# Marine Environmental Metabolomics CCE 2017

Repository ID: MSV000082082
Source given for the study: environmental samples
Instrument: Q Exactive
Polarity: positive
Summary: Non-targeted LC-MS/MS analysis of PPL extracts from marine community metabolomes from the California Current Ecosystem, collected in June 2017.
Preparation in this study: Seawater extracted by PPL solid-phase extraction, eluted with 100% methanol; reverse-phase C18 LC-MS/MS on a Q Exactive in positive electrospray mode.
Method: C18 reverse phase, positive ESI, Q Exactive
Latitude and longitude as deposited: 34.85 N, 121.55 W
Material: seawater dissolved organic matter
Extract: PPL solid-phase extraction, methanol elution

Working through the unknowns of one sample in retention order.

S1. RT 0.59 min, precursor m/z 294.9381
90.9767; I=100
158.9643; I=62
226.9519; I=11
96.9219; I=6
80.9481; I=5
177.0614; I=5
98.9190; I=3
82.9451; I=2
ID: Reads as inorganic or metal-containing ion.

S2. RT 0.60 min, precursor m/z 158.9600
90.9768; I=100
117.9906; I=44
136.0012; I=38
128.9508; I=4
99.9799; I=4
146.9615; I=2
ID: Reads as inorganic or metal-containing ion.

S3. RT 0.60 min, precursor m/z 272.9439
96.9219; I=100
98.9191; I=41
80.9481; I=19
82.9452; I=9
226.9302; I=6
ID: Reads as inorganic or metal-containing ion.

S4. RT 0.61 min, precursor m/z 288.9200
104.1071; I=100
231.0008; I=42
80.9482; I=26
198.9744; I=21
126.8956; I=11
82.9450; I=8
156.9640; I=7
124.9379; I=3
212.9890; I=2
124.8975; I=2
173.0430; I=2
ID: Reads as inorganic or metal-containing ion. A better scan would help confirm this.

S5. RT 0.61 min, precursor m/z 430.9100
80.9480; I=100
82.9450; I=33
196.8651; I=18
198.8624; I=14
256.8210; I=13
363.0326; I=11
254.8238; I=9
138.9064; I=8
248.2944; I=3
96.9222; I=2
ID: Reads as inorganic or metal-containing ion.

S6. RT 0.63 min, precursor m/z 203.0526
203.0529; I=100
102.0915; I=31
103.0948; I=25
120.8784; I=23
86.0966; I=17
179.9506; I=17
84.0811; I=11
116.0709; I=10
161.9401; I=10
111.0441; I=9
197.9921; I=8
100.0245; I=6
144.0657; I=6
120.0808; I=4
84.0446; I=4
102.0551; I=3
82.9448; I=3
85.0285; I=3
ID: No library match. No formula scored well. Low-mass fragments fit 84.0446 C4H6NO+.

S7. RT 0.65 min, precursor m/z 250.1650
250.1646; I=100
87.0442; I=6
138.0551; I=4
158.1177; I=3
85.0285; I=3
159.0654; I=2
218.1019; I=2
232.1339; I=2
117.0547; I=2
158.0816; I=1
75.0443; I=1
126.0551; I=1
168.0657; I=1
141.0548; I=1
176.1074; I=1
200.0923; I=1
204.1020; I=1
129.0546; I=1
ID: Tentative composition C11H24NO5+. This spectrum alone may not be enough to confirm it.

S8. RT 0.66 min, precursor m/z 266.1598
266.1588; I=100 C11H24NO6+ precursor
103.0390; I=23 C4H7O3+
101.0598; I=4 C5H9O2+
175.0607; I=4
86.0965; I=4
206.1180; I=4
104.1071; I=4
164.1433; I=3
147.0653; I=3 C6H11O4+
248.1293; I=3
75.0444; I=3 C3H7O2+
248.1657; I=3
84.0809; I=2
83.0493; I=2 C5H7O+
220.1344; I=2
248.0916; I=2
198.1122; I=1 C10H16NO3+ (loss of CH8O3)
206.1544; I=1
ID: Tentative composition C11H24NO6+. This spectrum alone may not be enough to confirm it.

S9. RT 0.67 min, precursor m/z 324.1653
292.1386; I=100 C12H22NO7+ (loss of CH4O)
130.0864; I=56 C6H12NO2+
112.0505; I=49
274.1284; I=27 C12H20NO6+ (loss of CH6O2)
116.0707; I=20 C5H10NO2+
87.0442; I=15 C4H7O2+
84.0447; I=14 C4H6NO+
98.0602; I=13 C5H8NO+
146.0816; I=13 C6H12NO3+
84.0810; I=13 C5H10N+
260.1118; I=10
190.1075; I=10 C8H16NO4+
160.0973; I=9 C7H14NO3+
86.0965; I=9 C5H12N+
88.0759; I=9 C4H10NO+
306.1707; I=9
192.1385; I=8 C12H18NO+
136.0759; I=8 C8H10NO+
ID: C13H26NO8+; most likely C13H25NO8 as [M+H]+. No structure assigned. A better scan would help confirm this.

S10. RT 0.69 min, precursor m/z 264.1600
264.1595; I=100 C15H22NO3+ precursor
246.1123; I=4
196.0969; I=4 C10H14NO3+ (loss of C5H8)
232.1171; I=4
144.0658; I=3 C6H10NO3+
83.0492; I=3 C5H7O+
218.1180; I=3 C13H16NO2+ (loss of C2H6O)
246.1490; I=2 C15H20NO2+ (loss of H2O)
220.1337; I=2 C13H18NO2+ (loss of C2H4O)
190.1226; I=2 C12H16NO+ (loss of C3H6O2)
126.0546; I=2 C6H8NO2+
104.0707; I=1 C4H10NO2+
111.0441; I=1 C6H7O2+
176.1070; I=1 C11H14NO+ (loss of C4H8O2)
160.1122; I=1 C11H14N+
128.0708; I=1 C6H10NO2+
84.0447; I=1 C4H6NO+
214.1071; I=1
ID: Tentative composition C15H22NO3+.

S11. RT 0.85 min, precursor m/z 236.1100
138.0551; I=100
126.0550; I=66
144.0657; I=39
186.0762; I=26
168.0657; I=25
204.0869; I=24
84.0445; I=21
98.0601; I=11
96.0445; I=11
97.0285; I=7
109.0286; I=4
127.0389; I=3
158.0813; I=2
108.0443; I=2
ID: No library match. No formula scored well. Low-mass fragments fit 98.0601 C5H8NO+, 96.0445 C5H6NO+, 84.0445 C4H6NO+. Commonly read as 84.0445 (glutamate or glutamine fragment), though other structures fit.

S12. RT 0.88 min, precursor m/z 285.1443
285.1444; I=100 C13H21N2O5+ precursor
270.1210; I=17 C12H18N2O5+•
197.0922; I=13 C9H13N2O3+ (loss of C4H8O2)
252.1105; I=11 C12H16N2O4+•
239.1027; I=11 C11H15N2O4+ (loss of C2H6O)
225.1239; I=7 C11H17N2O3+ from *N=C1CC(O)(CO)CC(NC=CC)=C1OC
239.1393; I=7 C12H19N2O3+ (loss of CH2O2)
224.1161; I=6 C11H16N2O3+•
226.1315; I=4 C11H18N2O3+•
195.1135; I=1 C10H15N2O2+ (loss of C3H6O3)
253.1184; I=1 C12H17N2O4+ (loss of CH4O)
138.0550; I=1 C7H8NO2+
249.1237; I=1 C13H17N2O3+ (loss of 2 H2O)
267.1332; I=1 C13H19N2O4+ (loss of H2O)
178.0863; I=1 C10H12NO2+
138.0914; I=1
191.1178; I=1
209.1289; I=1
ID: [M+H]+ of C13H20N2O5, probably Palythene, CC=CNC1=C(OC)C(=NCC(=O)O)CC(O)(CO)C1. Likely class: Carboxylic acids and derivatives.
Structure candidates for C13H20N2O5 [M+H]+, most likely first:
0.76 Palythene, CC=CNC1=C(OC)C(=NCC(=O)O)CC(O)(CO)C1
0.24 other

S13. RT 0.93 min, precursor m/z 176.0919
84.0445; I=100 C4H6NO+ (loss of C3H8O3)
116.0706; I=70 C5H10NO2+ (loss of C2H4O2)
144.0656; I=47 C6H10NO3+ (loss of CH4O)
159.0654; I=11 C7H11O4+ (loss of NH3)
158.0813; I=10 C7H12NO3+ (loss of H2O)
176.0922; I=9 C7H14NO4+ precursor
144.1018; I=5
102.0550; I=5 C4H8NO2+ (loss of C3H6O2)
98.0600; I=4 C5H8NO+ (loss of C2H6O3)
127.0390; I=3
125.0026; I=2
ID: [M+H]+ of C7H13NO4; best candidate, uncertain: dimethyl 2-aminopentanedioate, COC(=O)CCC(N)C(=O)OC. Likely class: Carboxylic acids and derivatives.
Structure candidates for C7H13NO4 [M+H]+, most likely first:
0.70 dimethyl 2-aminopentanedioate, COC(=O)CCC(N)C(=O)OC
0.30 other

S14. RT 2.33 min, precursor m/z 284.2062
239.1490; I=100 C10H23O6+ (loss of C2H7N)
89.0598; I=67 C4H9O2+
133.0859; I=58 C6H13O3+
177.1123; I=10
151.0963; I=4 C6H15O4+
195.1236; I=4
266.1006; I=3
ID: [M+NH4]+ of C12H26O6; best candidate, uncertain: 3,6,9,12,15-Pentaoxaheptadecan-1-ol, CCOCCOCCOCCOCCOCCO. Likely class: Organooxygen compounds.
Structure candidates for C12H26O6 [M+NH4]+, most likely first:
0.54 3,6,9,12,15-Pentaoxaheptadecan-1-ol, CCOCCOCCOCCOCCOCCO
0.46 other

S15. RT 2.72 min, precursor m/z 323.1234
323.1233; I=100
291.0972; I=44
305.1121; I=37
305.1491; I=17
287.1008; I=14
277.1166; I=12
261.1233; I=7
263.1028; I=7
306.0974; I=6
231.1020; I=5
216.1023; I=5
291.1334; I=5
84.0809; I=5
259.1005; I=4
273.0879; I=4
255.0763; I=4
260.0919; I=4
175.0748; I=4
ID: Composition C15H19N2O6+; not identified further.

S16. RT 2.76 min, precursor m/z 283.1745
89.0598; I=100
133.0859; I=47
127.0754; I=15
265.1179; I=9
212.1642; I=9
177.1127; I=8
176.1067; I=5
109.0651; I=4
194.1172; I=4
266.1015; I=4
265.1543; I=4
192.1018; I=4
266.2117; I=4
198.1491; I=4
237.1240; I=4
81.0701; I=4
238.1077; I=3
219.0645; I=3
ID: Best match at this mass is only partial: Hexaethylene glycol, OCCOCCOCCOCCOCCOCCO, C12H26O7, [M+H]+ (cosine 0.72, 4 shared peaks). Ranked ion formulas (unconfirmed): C12H27O7+ (score 0.50, explains 51%). Low-mass fragments fit 133.0859 C6H13O3+, 127.0754 C7H11O2+, 89.0598 C4H9O2+. Commonly read as 133.0859 (polyethylene glycol unit), 89.0598 (polyethylene glycol unit), though other structures fit.

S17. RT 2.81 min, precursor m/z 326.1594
326.1608; I=100 C16H24NO6+ precursor
248.1283; I=42 C14H18NO3+ (loss of C2H6O3)
308.1138; I=30
308.1493; I=29 C16H22NO5+ (loss of H2O)
266.1388; I=24 C14H20NO4+ (loss of C2H4O2)
88.0395; I=24 C3H6NO2+
202.1228; I=22 C13H16NO+
220.1333; I=17 C13H18NO2+
280.1541; I=16 C15H22NO4+ (loss of CH2O2)
290.1387; I=11 C16H20NO4+ (loss of 2 H2O)
280.1184; I=11 C14H18NO5+ (loss of C2H6O)
230.1176; I=9 C14H16NO2+ (loss of C2H8O4)
290.1027; I=9
262.1080; I=8 C14H16NO4+ (loss of C2H8O2)
262.1445; I=8 C15H20NO3+ (loss of CH2O2 + H2O)
152.0708; I=8 C8H10NO2+
192.1019; I=7 C11H14NO2+
126.0552; I=7 C6H8NO2+
ID: C16H24NO6+; most likely C16H23NO6 as [M+H]+. No structure assigned. Likely class: Carboxylic acids and derivatives.

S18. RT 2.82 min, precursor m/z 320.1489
320.1496; I=100 C17H22NO5+ precursor
230.1541; I=65 C15H20NO+ (loss of C2H2O4)
258.1488; I=24 C16H20NO2+ (loss of CH2O3)
276.1589; I=10 C16H22NO3+ (loss of CO2)
202.1227; I=7 C13H16NO+
202.1591; I=5 C14H20N+
240.1377; I=5 C16H18NO+ (loss of CH4O4)
302.1122; I=3
96.0806; I=3 C6H10N+
302.1427; I=3
246.1492; I=3
248.1284; I=2
230.1172; I=2
302.1765; I=2
256.1336; I=2
216.1022; I=2
ID: C17H22NO5+; most likely C17H21NO5 as [M+H]+. No structure assigned.

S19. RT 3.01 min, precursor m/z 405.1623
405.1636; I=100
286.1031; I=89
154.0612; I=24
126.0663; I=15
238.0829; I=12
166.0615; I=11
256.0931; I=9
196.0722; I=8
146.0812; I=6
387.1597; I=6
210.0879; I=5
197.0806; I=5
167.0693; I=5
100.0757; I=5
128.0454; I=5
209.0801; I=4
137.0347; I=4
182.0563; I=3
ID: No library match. No formula scored well. Low-mass fragments fit 154.0612 C6H8N3O2+, 146.0812 C6H12NO3+, 126.0663 C5H8N3O+, 100.0757 C5H10NO+.

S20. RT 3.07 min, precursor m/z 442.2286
245.1383; I=100 C12H21O5+
139.0754; I=37 C8H11O2+
93.0699; I=16 C7H9+
213.1122; I=14 C11H17O4+
111.0804; I=10 C7H11O+
125.0961; I=10 C8H13O+
227.1274; I=8 C12H19O4+
184.0732; I=6
153.0910; I=5 C9H13O2+
442.2227; I=4
107.0854; I=3
121.0651; I=3
95.0855; I=3
119.0339; I=3
81.0700; I=2
83.0854; I=2
424.1241; I=2
ID: C18H36NO11+; most likely C18H32O11 as [M+NH4]+. No structure assigned.

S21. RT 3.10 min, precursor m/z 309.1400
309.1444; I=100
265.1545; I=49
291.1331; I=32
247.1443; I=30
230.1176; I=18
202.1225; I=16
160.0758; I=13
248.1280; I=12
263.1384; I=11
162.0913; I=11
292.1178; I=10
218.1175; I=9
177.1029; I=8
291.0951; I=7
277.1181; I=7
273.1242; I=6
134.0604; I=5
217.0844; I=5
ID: Probably not a sample metabolite as such: calcium adduct ion, CaC10H27N3O3S+.

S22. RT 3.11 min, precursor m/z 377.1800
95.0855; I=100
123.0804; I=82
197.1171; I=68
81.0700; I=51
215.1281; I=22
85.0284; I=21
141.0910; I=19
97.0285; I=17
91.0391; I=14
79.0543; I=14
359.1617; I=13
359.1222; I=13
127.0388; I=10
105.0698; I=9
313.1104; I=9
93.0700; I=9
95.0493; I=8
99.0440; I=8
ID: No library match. Ranked ion formulas (unconfirmed): C17H29O9+ (score 0.73, explains 86%). If C17H29O9+: assigned ions: 215.1281 C11H19O4+, 197.1171 C11H17O3+, 141.0910 C8H13O2+, 127.0388 C6H7O3+, 123.0804 C8H11O+, 105.0698 C8H9+, 99.0440 C5H7O2+, 97.0285 C5H5O2+, 95.0855 C7H11+, 95.0493 C6H7O+, 93.0700 C7H9+, 91.0391 C3H7O3+, 85.0284 C4H5O2+, 81.0700 C6H9+, 79.0543 C6H7+. Neutral losses: C6H10O5 to 215.1281, C6H12O6 to 197.1171.

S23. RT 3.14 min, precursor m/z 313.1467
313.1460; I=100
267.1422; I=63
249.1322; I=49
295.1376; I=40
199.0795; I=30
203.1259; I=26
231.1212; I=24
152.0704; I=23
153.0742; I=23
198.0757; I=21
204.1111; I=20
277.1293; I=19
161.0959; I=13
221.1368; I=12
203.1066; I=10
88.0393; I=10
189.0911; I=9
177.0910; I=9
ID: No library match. No formula scored well. Neutral losses: CH2O2 to 267.1422. Low-mass fragments fit 88.0393 C3H6NO2+.

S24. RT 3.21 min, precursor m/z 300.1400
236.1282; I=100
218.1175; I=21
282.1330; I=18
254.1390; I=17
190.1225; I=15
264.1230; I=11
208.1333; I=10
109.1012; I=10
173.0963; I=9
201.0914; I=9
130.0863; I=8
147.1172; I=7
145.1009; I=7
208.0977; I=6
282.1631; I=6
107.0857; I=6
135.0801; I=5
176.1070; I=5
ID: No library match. No formula scored well. Low-mass fragments fit 147.1172 C11H15+, 135.0801 C9H11O+, 130.0863 C6H12NO2+, 109.1012 C8H13+, 107.0857 C8H11+.

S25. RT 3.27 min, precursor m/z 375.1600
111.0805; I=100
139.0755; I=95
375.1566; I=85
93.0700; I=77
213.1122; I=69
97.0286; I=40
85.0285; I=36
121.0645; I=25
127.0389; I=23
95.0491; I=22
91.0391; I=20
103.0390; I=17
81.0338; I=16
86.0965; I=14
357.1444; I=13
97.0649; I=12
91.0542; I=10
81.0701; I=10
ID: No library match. No formula scored well. Low-mass fragments fit 139.0755 C8H11O2+, 127.0389 C6H7O3+, 121.0645 C8H9O+, 111.0805 C7H11O+, 103.0390 C4H7O3+, 97.0649 C6H9O+, 97.0286 C5H5O2+, 95.0491 C6H7O+, 93.0700 C7H9+, 91.0542 C7H7+, 91.0391 C3H7O3+, 86.0965 C5H12N+, 85.0285 C4H5O2+, 81.0701 C6H9+, 81.0338 C5H5O+.
